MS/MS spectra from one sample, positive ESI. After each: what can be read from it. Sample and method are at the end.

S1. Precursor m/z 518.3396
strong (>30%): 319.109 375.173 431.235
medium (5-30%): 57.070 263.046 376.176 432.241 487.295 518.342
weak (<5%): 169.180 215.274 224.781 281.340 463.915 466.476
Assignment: Tentative formulas, best first: C30H49NO4P+ (72% of fragment height). Top candidate: [M+H]+ of C30H48NO4P. Under C30H49NO4P+: assigned ions: 487.295 C29H44O4P+, 431.235 C25H36O4P+, 375.173 C21H28O4P+, 319.109 C17H20O4P+, 263.046 C13H12O4P+, 57.070 C4H9+. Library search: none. Eluted at 452 s.

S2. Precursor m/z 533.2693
strong (>30%): 323.133 420.185 [C17H27N5NaO6+] 533.270 [precursor]
medium (5-30%): 70.065 [C4H8N+] 226.080 [C7H13N3NaO4+] 235.106 [C10H16N2NaO3+] 348.189 402.175 [C17H25N5NaO5+] 421.188 515.260 [C23H36N6NaO6+] 516.244 [C23H35N5NaO7+]
weak (<5%): 123.053 [C4H8N2NaO+] 127.087 [C6H11N2O+] 138.053 [C5H9NNaO2+] 191.042 208.070 292.127 305.121 306.106 324.136 403.158 [C17H24N4NaO6+] 419.202
Assignment: Best ion formula, uncertain: C23H38N6NaO7+. Eluted at 143 s.

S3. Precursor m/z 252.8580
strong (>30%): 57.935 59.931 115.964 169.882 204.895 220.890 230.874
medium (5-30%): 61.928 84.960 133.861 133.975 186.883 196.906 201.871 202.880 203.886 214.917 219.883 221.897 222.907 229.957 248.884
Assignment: Reads as inorganic or metal-containing ion. Eluted at 716 s.

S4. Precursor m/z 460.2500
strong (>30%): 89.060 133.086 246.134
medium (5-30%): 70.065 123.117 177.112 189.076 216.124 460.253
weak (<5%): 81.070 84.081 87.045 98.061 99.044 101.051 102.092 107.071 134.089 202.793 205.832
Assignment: By mass alone: 133.086 C6H13O3+, 123.117 C9H15+, 89.060 C4H9O2+, 70.065 C4H8N+. Commonly read as 133.086 (polyethylene glycol unit), 89.060 (polyethylene glycol unit), 70.065 (proline immonium), though other structures fit. No confident formula. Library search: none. Eluted at 165 s.

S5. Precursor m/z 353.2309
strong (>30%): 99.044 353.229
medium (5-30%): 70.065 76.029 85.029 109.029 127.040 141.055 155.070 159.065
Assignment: By mass alone: 159.065 C7H11O4+, 141.055 C7H9O3+, 127.040 C6H7O3+, 109.029 C6H5O2+, 99.044 C5H7O2+, 85.029 C4H5O2+, 70.065 C4H8N+. Commonly read as 70.065 (proline immonium), though other structures fit. No confident formula. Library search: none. Eluted at 262 s.

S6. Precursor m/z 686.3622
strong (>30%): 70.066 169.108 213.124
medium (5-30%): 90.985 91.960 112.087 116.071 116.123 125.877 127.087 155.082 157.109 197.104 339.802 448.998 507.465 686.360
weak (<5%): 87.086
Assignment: By mass alone: 169.108 C7H13N4O+, 157.109 C6H13N4O+, 155.082 C7H11N2O2+, 127.087 C6H11N2O+, 116.071 C5H10NO2+, 112.087 C5H10N3+, 70.066 C4H8N+. Commonly read as 70.066 (proline immonium), though other structures fit. No confident formula. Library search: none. Eluted at 119 s.

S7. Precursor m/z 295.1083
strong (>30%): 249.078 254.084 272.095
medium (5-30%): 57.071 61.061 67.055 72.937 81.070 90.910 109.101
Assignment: Probably not a sample metabolite as such: iron adduct ion, FeC13H23N2O2+. Eluted at 325 s.

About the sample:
Sample origin: Homo sapiens
Acquired on: Q Exactive
Study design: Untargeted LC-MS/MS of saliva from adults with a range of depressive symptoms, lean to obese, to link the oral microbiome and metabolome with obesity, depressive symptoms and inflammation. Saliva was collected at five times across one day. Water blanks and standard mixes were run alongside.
Material: saliva
Time: 19:00 h
Extract: 80% methanol
Data set: SEED - Saliva Dataset
